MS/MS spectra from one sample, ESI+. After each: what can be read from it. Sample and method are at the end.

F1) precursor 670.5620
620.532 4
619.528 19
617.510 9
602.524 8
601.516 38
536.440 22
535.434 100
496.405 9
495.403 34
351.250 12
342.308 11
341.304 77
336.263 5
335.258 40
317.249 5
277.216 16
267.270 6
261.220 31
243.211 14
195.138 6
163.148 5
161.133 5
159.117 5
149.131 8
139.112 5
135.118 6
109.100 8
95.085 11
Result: Ion formula C39H76NO7+; adduct and structure open. Confidence 0.97. It comes off at 1067 s.
Peaks:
495.403: C30H55O5+
341.304: C21H41O3+
335.258: C21H35O3+
317.249: C21H33O2+
277.216: C18H29O2+
261.220: C18H29O+
243.211: C18H27+
195.138: C12H19O2+
159.117: C12H15+
139.112: C9H15O+
95.085: C7H11+

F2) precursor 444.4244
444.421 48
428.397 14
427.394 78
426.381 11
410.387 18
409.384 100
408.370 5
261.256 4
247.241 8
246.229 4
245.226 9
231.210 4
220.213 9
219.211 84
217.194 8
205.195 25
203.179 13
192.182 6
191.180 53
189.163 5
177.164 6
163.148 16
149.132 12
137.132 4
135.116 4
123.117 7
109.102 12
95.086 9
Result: Small ions: 109.102 C8H13+, 95.086 C7H11+. No confident formula. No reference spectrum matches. It comes off at 1074 s.

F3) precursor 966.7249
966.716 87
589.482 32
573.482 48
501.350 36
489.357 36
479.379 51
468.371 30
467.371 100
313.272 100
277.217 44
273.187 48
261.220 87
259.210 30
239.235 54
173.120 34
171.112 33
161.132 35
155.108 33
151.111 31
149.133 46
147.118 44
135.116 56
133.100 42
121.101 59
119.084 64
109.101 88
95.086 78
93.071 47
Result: Small ions: 109.101 C8H13+, 95.086 C7H11+. No confident formula. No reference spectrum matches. It comes off at 1078 s.

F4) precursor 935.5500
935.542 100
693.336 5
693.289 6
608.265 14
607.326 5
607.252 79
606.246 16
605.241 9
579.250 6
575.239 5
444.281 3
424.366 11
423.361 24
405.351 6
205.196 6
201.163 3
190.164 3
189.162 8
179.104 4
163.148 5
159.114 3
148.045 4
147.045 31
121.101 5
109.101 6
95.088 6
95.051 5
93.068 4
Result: Small ions: 109.101 C8H13+. No confident formula. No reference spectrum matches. It comes off at 1066 s.

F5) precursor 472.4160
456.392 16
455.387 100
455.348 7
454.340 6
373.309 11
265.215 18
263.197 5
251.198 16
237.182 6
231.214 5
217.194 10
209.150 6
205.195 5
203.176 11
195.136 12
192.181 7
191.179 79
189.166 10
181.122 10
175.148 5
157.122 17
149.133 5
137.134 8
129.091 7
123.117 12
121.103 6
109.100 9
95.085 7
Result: Ion formula probably C31H54NO2+. Confidence 0.52. It comes off at 1067 s.
Peaks:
455.387: C31H51O2+ loss of NH3
373.309: C25H41O2+ loss of C6H13N
265.215: C17H29O2+
217.194: C16H25+
205.195: C15H25+
191.179: C14H23+
181.122: C11H17O2+
157.122: C9H17O2+
129.091: C7H13O2+
95.085: C7H11+

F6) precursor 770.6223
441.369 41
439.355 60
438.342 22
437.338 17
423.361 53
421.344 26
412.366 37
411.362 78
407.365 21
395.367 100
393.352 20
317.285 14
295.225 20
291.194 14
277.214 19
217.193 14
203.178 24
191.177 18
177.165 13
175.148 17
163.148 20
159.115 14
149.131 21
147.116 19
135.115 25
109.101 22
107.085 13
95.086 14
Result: Small ions: 109.101 C8H13+, 107.085 C8H11+, 95.086 C7H11+. No confident formula. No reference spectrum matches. It comes off at 1078 s.

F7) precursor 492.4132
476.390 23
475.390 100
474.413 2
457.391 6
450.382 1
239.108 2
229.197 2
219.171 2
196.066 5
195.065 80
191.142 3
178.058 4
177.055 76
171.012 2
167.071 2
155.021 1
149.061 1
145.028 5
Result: Tentative formulas, best first: C27H55N3NaO3+ 0.16. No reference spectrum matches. It comes off at 1077 s.

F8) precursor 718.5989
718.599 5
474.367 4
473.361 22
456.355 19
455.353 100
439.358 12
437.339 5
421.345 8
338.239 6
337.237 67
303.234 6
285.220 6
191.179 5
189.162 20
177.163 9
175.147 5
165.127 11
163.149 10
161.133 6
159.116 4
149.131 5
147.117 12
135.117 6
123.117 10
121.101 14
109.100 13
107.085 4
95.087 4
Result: Ion formula probably C44H80NO6+. It comes off at 1067 s.

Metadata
Source given for the study: eudicotyledons
MS platform: Maxis II q-TOF
Preparation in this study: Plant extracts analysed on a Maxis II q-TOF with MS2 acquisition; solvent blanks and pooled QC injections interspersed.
Dataset: Various plant parts
